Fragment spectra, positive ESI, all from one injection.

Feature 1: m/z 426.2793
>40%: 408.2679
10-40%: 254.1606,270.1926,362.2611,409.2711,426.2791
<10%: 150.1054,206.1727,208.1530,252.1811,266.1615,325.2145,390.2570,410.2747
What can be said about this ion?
Mass differences fit H2O to 408.2679, CH2O2 + H2O to 362.2611. Eluted at 269 s.

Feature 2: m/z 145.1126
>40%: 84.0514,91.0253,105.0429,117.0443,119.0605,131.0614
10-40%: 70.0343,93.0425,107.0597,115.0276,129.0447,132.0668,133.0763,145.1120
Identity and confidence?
Unknown. Eluted at 106 s.

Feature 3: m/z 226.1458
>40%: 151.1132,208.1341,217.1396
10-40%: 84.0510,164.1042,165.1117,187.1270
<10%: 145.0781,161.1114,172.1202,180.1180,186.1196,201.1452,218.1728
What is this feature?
Mass differences fit H2O to 208.1341, C2H5NO2 to 151.1132. Eluted at 142 s.

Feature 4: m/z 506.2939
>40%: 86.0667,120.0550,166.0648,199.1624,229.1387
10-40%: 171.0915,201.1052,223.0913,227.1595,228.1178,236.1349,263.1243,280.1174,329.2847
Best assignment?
Low-mass fragments fit 171.0915 C11H11N2+, 120.0550 C6H6N3+. Eluted at 181 s.

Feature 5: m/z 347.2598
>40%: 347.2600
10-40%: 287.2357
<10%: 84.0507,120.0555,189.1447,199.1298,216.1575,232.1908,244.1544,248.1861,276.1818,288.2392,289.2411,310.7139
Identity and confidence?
Ion formula probably C22H35O3+. Confidence 0.52. Eluted at 222 s.
Assigned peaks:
  m/z 287.2357 C20H31O+ loss of C2H4O2
  m/z 347.2600 precursor

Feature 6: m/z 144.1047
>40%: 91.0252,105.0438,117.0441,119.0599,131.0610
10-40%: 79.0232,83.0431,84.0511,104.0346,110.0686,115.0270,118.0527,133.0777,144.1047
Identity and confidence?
No confident match or formula. Eluted at 212 s.

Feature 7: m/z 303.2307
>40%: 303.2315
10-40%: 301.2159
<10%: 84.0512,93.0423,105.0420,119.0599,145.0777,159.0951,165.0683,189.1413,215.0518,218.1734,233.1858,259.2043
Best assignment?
No annotation. Eluted at 208 s.

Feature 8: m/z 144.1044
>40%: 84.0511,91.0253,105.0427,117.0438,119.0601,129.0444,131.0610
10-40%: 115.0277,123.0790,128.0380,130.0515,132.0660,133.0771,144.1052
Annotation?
Not annotated. Eluted at 166 s.

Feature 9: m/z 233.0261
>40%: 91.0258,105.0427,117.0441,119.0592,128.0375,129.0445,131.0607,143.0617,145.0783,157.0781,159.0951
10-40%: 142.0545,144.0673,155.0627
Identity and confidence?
No confident match or formula. Eluted at 186 s.

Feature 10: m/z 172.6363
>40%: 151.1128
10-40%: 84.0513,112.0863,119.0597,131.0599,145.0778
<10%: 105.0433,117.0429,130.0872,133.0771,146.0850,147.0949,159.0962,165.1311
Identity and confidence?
No annotation. Eluted at 78 s.

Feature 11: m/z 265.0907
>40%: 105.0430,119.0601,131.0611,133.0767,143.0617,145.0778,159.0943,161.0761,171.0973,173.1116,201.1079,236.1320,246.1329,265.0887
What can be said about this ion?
No confident match or formula. Eluted at 207 s.

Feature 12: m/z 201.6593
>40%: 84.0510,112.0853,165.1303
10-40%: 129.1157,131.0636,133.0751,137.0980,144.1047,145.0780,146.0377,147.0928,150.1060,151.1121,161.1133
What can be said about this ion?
Unassigned. Eluted at 82 s.

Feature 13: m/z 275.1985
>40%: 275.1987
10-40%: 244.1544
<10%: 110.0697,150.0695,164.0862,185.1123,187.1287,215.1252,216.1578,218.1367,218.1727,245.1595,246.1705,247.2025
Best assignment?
Mass differences fit CO to 247.2025. Ranked ion formulas (unconfirmed): C13H27N2O4+ (31% of fragment height). Eluted at 182 s.

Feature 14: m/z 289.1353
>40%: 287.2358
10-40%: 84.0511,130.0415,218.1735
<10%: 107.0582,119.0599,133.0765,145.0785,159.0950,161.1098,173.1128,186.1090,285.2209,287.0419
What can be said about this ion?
Low-mass fragments fit 119.0599 C7H7N2+. Eluted at 183 s.

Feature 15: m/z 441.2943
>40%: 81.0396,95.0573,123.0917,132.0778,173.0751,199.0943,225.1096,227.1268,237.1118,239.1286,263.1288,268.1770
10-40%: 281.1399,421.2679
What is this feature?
Low-mass fragments fit 123.0917 C7H11N2+. Eluted at 270 s.

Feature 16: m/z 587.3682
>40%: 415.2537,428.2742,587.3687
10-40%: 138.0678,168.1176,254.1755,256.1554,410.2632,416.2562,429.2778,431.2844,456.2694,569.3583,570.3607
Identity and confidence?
Mass differences fit H2O to 569.3583. Eluted at 291 s.

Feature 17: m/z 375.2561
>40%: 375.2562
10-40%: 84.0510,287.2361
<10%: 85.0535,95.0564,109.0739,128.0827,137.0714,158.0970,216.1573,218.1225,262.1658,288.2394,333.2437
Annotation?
Mass differences fit C2H2O to 333.2437. Low-mass fragments fit 158.0970 C11H12N+, 137.0714 C7H9N2O+. Eluted at 197 s.

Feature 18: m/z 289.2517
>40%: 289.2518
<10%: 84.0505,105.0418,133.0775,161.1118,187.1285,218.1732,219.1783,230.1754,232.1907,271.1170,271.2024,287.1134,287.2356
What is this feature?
Not annotated. Eluted at 204 s.

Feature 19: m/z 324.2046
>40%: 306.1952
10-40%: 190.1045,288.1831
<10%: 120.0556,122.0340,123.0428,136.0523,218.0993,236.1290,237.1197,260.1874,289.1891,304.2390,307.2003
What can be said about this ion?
Mass differences fit 2 H2O to 288.1831. Low-mass fragments fit 120.0556 C6H6N3+. Eluted at 207 s.

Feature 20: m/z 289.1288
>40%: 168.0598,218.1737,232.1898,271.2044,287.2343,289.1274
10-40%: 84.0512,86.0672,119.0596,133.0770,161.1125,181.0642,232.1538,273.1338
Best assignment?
Low-mass fragments fit 119.0596 C7H7N2+. Eluted at 201 s.

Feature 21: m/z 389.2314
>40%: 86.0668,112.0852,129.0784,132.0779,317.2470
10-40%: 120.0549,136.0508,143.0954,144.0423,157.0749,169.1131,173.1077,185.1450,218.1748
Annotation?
Low-mass fragments fit 173.1077 C11H13N2+, 120.0549 C6H6N3+. Eluted at 158 s.

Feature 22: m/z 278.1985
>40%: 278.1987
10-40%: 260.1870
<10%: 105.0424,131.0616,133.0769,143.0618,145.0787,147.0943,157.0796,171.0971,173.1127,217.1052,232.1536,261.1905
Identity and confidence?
Mass differences fit H2O to 260.1870. Eluted at 178 s.

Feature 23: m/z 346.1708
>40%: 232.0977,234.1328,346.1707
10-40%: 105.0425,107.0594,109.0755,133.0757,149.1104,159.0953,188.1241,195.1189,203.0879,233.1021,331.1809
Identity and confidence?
Low-mass fragments fit 133.0757 C8H9N2+, 109.0755 C6H9N2+. Eluted at 238 s.

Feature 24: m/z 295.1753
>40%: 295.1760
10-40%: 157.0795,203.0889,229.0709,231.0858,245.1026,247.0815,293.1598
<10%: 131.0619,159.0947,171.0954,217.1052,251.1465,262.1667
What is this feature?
No annotation. Eluted at 180 s.

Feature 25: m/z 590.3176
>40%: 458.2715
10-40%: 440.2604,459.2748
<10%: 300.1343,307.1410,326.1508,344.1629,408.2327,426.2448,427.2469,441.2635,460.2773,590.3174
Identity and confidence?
Ranked ion formulas (unconfirmed): C32H48NO7S+ (100% of fragment height). Eluted at 225 s.

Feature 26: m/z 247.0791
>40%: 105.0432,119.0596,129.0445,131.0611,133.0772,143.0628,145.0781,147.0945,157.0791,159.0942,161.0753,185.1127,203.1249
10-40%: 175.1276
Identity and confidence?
Low-mass fragments fit 119.0596 C7H7N2+. Eluted at 218 s.

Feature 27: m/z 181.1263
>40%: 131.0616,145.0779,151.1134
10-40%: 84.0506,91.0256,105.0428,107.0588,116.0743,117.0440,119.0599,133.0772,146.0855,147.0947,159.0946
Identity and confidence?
Unassigned. Eluted at 237 s.

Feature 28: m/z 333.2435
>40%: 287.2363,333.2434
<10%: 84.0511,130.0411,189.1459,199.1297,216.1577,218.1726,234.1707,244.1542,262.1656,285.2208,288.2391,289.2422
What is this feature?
Ion C21H33O3+, likely [M+H]+ of C21H32O3; structure open. Confidence 0.80. Eluted at 205 s.
Assigned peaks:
  m/z 287.2363 C20H31O+ loss of CH2O2
  m/z 333.2434 precursor

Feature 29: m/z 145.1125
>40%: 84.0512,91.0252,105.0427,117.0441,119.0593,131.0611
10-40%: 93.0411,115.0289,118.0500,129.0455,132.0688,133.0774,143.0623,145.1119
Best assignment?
No annotation. Eluted at 144 s.

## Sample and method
Organism listed for the study: Several mushrooms species
Mass spectrometer: impact HD
This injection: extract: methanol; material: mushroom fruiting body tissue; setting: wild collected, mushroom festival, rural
Data set: Mount Pisgah Mushrooms 2019 Samples
Accession: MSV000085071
